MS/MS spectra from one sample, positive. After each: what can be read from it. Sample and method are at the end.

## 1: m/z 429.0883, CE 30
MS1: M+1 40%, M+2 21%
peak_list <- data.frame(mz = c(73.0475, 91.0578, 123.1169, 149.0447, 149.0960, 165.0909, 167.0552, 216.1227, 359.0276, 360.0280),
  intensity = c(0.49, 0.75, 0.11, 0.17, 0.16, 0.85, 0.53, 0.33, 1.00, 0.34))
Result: Reads as siloxane background ion. Estimated probability 0.95. Eluted at 126 s.

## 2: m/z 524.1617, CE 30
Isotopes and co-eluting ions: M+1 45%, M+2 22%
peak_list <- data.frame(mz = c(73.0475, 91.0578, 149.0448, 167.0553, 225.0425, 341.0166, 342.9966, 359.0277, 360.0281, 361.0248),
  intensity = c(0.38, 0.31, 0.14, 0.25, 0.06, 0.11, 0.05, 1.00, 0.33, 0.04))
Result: Reads as siloxane background ion. Estimated probability 0.95. Eluted at 127 s.

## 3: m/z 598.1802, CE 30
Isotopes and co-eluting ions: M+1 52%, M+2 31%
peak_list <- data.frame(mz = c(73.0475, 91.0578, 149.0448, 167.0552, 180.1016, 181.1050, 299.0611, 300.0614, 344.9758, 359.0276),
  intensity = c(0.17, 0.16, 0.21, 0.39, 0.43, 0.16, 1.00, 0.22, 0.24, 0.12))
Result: Reads as siloxane background ion. Estimated probability 0.95. Eluted at 127 s.

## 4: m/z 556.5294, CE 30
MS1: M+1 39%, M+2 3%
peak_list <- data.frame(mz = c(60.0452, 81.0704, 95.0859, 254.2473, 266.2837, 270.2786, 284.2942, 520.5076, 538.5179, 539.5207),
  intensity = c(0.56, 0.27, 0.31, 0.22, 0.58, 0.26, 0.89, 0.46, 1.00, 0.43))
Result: Composition C34H70NO4+; not identified further. Class: Sphingolipids. Estimated probability 1.00. Eluted at 129 s.

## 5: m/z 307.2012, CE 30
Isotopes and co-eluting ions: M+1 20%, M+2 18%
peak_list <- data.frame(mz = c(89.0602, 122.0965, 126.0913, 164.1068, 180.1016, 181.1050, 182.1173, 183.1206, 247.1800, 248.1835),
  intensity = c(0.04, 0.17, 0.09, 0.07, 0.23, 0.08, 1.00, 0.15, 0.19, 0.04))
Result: C17H27N2O3+; most likely C17H26N2O3 as [M+H]+. No structure assigned. Estimated probability 0.79. Eluted at 129 s.

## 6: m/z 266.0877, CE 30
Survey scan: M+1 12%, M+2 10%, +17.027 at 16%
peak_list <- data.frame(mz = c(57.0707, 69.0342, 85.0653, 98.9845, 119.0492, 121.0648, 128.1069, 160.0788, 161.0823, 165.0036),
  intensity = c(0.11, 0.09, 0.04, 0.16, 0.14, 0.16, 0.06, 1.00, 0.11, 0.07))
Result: C10H20NO3S2+; most likely C10H19NO3S2 as [M+H]+. No structure assigned. Estimated probability 0.71. Eluted at 129 s.

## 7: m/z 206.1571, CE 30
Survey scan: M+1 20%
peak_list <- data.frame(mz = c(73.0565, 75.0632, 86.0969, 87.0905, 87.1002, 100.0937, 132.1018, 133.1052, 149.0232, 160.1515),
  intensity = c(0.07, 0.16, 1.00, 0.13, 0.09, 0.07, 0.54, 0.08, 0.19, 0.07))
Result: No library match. No confident formula. Low-mass fragments fit 86.0969 C5H12N+. Often a marker: 86.0969 (leucine or isoleucine immonium); isomers are possible. Eluted at 129 s.

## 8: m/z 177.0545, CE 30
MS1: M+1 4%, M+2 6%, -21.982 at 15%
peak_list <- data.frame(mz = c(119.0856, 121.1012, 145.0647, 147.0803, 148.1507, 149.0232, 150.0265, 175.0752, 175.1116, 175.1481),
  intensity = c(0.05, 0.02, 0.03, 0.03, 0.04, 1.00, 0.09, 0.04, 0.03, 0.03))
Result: Best ion formula, uncertain: C10H9O3+. The call may need more than this one scan. Estimated probability 0.84. Eluted at 129 s.
Structure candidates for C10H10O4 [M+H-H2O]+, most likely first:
Monoethyl phthalate, CCOC(=O)c1ccccc1C(=O)O (0.26)
something else (0.74)

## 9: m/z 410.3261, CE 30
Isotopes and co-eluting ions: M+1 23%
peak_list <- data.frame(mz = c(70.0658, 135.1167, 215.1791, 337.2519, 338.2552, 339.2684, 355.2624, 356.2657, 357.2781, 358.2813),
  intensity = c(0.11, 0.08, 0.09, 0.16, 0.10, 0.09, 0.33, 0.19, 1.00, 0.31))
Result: [M+NH4]+ of C24H40O4; probably ChenoDeoxyCholic acid, CC(CCC(=O)O)C1CCC2C3C(O)CC4CC(O)CCC4(C)C3CCC12C or a near isomer. Class: Steroids and steroid derivatives. Estimated probability 0.81. Eluted at 130 s.
Structure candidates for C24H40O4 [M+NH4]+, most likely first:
Deoxycholic acid, CC(CCC(=O)O)C1CCC2C3CCC4CC(O)CCC4(C)C3CC(O)C12C (0.30)
ChenoDeoxyCholic acid, CC(CCC(=O)O)C1CCC2C3C(O)CC4CC(O)CCC4(C)C3CCC12C (0.09)
Hyodeoxycholic acid, CC(CCC(=O)O)C1CCC2C3CC(O)C4CC(O)CCC4(C)C3CCC12C (0.09)
CC(CCC(=O)O)C1CCC2C3CCC4CC(O)CCC4(C)C3C(O)CC12C (0.05)
something else (0.47)

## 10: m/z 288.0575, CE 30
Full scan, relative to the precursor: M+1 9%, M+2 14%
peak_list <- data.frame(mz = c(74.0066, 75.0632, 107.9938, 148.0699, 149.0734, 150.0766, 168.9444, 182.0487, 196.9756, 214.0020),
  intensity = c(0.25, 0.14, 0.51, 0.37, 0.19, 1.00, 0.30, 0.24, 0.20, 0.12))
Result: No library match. No confident formula. Precursor loses C6H12O6 to 107.9938. Eluted at 131 s.

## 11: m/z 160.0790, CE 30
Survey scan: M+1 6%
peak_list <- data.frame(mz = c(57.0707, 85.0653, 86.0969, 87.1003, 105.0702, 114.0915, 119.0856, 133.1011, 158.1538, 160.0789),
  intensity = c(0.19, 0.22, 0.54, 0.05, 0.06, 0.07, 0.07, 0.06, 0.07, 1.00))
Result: Best ion formula, uncertain: C7H14NOS+. Estimated probability 0.77. Eluted at 131 s.

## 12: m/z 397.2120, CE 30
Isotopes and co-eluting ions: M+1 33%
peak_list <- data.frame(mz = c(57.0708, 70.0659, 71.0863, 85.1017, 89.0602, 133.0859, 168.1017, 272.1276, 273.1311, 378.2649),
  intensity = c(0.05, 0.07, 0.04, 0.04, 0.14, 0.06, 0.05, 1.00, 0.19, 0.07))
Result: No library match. Candidate ion formulas, none certain: C23H29N2O4+ (score 0.60, explains 74%). The first would be C23H28N2O4 as [M+H]+. Low-mass fragments fit 133.0859 C6H13O3+, 89.0602 C4H9O2+. Eluted at 132 s.

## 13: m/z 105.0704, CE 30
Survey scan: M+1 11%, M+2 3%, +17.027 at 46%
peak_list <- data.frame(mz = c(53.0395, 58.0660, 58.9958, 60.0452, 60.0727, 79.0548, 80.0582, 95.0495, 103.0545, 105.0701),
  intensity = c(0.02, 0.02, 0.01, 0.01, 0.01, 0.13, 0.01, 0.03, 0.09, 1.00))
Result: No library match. No confident formula. Low-mass fragments fit 103.0545 C8H7+, 79.0548 C6H7+. Eluted at 132 s.

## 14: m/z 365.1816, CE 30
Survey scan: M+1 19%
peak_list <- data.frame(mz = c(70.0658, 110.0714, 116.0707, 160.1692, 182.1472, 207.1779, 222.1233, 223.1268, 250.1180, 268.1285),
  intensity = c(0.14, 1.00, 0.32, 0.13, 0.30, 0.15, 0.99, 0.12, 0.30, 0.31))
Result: C17H25N4O5+; most likely C17H24N4O5 as [M+H]+. No structure assigned. Class: Carboxylic acids and derivatives. Estimated probability 0.87. Eluted at 132 s.

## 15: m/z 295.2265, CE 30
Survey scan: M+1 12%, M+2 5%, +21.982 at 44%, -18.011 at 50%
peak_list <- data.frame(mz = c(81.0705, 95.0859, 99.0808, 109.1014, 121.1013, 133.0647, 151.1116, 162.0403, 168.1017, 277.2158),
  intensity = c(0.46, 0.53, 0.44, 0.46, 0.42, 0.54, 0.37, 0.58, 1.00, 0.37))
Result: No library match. No confident formula. Precursor loses H2O to 277.2158. Low-mass fragments fit 121.1013 C9H13+, 109.1014 C8H13+, 99.0808 C6H11O+, 95.0859 C7H11+, 81.0705 C6H9+. Eluted at 132 s.

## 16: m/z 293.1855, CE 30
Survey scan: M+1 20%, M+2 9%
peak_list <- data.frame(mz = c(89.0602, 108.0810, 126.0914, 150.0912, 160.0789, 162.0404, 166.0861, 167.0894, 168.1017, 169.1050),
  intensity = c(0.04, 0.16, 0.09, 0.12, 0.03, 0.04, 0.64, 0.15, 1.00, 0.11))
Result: Best ion formula, uncertain: C16H25N2O3+. The call may need more than this one scan. Estimated probability 0.76. Eluted at 135 s.

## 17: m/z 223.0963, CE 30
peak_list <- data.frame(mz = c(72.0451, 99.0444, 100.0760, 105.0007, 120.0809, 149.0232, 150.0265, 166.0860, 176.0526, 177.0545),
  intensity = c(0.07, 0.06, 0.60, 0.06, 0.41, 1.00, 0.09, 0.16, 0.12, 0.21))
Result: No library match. No confident formula. Low-mass fragments fit 120.0809 C8H10N+, 100.0760 C5H10NO+, 99.0444 C5H7O2+, 72.0451 C3H6NO+. Often a marker: 120.0809 (phenylalanine immonium); isomers are possible. The spectrum may be mixed. Eluted at 135 s.

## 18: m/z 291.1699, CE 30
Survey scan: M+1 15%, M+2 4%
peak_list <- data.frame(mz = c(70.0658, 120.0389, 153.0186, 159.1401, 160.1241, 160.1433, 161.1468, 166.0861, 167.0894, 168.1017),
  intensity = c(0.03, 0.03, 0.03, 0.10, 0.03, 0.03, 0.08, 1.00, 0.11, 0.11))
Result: Best ion formula, uncertain: C16H23N2O3+. Another ion of the same compound would help confirm this. Estimated probability 0.63. Eluted at 136 s.

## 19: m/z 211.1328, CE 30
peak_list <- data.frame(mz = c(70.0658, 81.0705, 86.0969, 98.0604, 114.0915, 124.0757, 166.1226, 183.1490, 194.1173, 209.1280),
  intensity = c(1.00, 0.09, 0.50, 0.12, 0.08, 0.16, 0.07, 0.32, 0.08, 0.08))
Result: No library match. No confident formula. Low-mass fragments fit 166.1226 C10H16NO+, 86.0969 C5H12N+, 81.0705 C6H9+. Often a marker: 86.0969 (leucine or isoleucine immonium); isomers are possible. The spectrum may be mixed. Eluted at 137 s.

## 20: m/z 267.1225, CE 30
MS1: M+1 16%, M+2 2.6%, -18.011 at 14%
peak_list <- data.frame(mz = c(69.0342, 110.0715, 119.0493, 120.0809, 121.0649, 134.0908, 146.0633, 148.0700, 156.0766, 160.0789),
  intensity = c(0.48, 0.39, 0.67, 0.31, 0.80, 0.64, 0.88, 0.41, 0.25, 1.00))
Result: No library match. No confident formula. Precursor loses C6H10O4 to 121.0649. Low-mass fragments fit 121.0649 C8H9O+, 120.0809 C8H10N+, 110.0715 C5H8N3+, 69.0342 C4H5O+. Often a marker: 120.0809 (phenylalanine immonium), 110.0715 (histidine immonium); isomers are possible. Eluted at 137 s.

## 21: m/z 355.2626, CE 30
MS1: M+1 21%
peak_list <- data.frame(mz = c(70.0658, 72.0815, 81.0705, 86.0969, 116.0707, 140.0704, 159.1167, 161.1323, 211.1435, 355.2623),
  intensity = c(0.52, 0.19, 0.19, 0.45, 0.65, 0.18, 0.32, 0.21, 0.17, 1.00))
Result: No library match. No confident formula. Low-mass fragments fit 161.1323 C12H17+, 159.1167 C12H15+, 116.0707 C5H10NO2+, 86.0969 C5H12N+, 70.0658 C4H8N+. Often a marker: 86.0969 (leucine or isoleucine immonium), 70.0658 (proline immonium); isomers are possible. Eluted at 138 s.

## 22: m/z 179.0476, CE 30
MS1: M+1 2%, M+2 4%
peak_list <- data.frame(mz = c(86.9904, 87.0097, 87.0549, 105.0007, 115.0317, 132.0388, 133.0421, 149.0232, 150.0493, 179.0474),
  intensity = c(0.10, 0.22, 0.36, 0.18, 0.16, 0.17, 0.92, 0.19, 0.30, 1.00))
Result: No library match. No confident formula. Precursor loses CH2O2 to 133.0421, CH2O2 + H2O to 115.0317. Low-mass fragments fit 87.0549 C3H7N2O+. Eluted at 139 s.

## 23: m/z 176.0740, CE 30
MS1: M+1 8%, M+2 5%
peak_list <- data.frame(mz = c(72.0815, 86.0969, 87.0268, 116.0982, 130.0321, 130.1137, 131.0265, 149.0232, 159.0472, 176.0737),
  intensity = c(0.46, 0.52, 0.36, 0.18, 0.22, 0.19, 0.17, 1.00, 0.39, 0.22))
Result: C7H14NO2S+; most likely C7H13NO2S as [M+H]+. No structure assigned. Estimated probability 0.93. Eluted at 139 s.

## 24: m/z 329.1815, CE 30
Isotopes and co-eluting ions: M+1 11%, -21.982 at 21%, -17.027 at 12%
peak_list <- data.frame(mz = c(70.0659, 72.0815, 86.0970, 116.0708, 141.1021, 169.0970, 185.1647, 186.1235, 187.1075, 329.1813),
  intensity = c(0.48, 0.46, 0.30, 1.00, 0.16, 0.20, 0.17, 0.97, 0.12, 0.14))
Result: [M+H]+ of C14H24N4O5; a weak lead is Asn-Val-Pro, CC(C)C(NC(=O)C(N)CC(N)=O)C(=O)N1CCCC1C(=O)O or something close to it. Class: Carboxylic acids and derivatives. Estimated probability 0.52. Eluted at 140 s.
Structure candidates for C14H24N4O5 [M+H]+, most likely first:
Asn-Val-Pro, CC(C)C(NC(=O)C(N)CC(N)=O)C(=O)N1CCCC1C(=O)O (0.38)
something else (0.62)

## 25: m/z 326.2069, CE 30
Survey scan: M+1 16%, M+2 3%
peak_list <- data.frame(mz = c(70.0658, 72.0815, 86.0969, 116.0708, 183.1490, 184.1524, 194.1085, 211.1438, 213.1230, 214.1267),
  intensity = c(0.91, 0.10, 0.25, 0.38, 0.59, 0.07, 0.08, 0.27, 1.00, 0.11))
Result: [M+H]+ of C16H27N3O4; a weak lead is Ile-Pro-Pro, CCC(C)C(N)C(=O)N1CCCC1C(=O)N1CCCC1C(=O)O or something close to it. Class: Polypeptides. Estimated probability 0.52. Eluted at 140 s.
Structure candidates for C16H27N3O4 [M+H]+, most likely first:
Ile-Pro-Pro, CCC(C)C(N)C(=O)N1CCCC1C(=O)N1CCCC1C(=O)O (0.33)
Leu-Pro-Pro, CC(C)CC(N)C(=O)N1CCCC1C(=O)N1CCCC1C(=O)O (0.13)
something else (0.54)

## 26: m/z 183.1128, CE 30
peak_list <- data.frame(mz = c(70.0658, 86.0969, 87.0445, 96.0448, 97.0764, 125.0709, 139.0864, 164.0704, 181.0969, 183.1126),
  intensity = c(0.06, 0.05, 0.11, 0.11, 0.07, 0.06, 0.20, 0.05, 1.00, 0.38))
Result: C9H15N2O2+; most likely C9H14N2O2 as [M+H]+. No structure assigned. The spectrum may be mixed. Eluted at 141 s.

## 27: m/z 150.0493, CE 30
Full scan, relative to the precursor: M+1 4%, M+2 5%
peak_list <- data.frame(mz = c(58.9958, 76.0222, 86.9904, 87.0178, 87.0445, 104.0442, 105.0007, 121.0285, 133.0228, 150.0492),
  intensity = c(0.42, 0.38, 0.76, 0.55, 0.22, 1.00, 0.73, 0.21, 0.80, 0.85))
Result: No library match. No confident formula. Precursor loses NH3 to 133.0228, CH2O2 to 104.0442. Eluted at 142 s.

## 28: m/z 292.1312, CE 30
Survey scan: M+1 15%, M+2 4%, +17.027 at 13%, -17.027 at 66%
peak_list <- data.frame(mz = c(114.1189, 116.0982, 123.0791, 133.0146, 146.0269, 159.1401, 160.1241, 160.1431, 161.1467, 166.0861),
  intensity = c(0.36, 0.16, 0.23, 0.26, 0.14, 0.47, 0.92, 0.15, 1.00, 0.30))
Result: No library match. No confident formula. Eluted at 142 s.

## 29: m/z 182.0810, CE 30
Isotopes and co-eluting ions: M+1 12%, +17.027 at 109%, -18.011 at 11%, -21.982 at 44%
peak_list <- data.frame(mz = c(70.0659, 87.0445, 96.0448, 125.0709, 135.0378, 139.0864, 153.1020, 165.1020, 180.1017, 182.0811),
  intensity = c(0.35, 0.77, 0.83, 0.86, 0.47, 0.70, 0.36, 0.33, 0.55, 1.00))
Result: C9H12NO3+; most likely C9H11NO3 as [M+H]+. No structure assigned. Eluted at 143 s.

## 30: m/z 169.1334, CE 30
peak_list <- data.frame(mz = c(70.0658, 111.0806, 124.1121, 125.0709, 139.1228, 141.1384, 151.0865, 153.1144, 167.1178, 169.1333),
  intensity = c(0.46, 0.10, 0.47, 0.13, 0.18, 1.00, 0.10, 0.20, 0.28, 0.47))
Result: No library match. Candidate ion formulas, none certain: C9H17N2O+ (score 0.79, explains 82%). Precursor loses CO to 141.1384, CH3NO to 124.1121. Low-mass fragments fit 167.1178 C9H15N2O+, 141.1384 C8H17N2+, 139.1228 C8H15N2+, 124.1121 C8H14N+, 70.0658 C4H8N+. Often a marker: 70.0658 (proline immonium); isomers are possible. The spectrum may be mixed. Eluted at 143 s.

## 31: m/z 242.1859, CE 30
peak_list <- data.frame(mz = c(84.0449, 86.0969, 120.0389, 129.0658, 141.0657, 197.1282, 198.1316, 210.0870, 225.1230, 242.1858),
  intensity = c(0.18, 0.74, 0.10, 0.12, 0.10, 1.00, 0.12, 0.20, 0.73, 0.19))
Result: Best ion formula, uncertain: C12H24N3O2+. The call may need more than this one scan. Estimated probability 0.70. The spectrum may be mixed. Eluted at 143 s.

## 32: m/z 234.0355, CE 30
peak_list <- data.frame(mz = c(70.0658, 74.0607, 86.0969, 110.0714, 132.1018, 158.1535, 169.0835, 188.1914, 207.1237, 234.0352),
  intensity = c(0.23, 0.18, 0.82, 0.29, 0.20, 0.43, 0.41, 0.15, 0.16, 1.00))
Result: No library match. No confident formula. Eluted at 144 s.

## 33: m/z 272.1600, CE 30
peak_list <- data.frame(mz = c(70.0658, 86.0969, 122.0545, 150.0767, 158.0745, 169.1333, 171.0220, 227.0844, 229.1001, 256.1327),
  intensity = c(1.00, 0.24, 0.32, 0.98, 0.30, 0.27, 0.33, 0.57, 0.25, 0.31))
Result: Best ion formula, uncertain: C12H22N3O4+. Possibly formed in the source. Estimated probability 0.53. The spectrum may be mixed. Eluted at 144 s.

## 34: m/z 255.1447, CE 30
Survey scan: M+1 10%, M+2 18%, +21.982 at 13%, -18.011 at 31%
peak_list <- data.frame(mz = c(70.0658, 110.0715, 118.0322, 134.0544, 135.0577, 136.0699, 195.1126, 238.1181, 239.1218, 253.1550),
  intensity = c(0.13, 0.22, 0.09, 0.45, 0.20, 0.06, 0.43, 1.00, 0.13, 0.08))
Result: C11H19N4O3+; most likely C11H18N4O3 as [M+H]+. No structure assigned. Estimated probability 0.71. Eluted at 145 s.
Structure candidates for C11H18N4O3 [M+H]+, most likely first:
NC(=O)NCCCC1NC(=O)C2CCCN2C1=O (in silico) (0.10)
something else (0.90)

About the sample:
Species: Mus musculus gut microbiota
Acquired on: Thermo Q Exactive Orbitrap
Dose: 4 g/L
Treatment: 13C-inulin
Time: 24 h
Method: HILIC positive mode
Material: culture medium of fecal microbiota
This injection: matrix: Media
Data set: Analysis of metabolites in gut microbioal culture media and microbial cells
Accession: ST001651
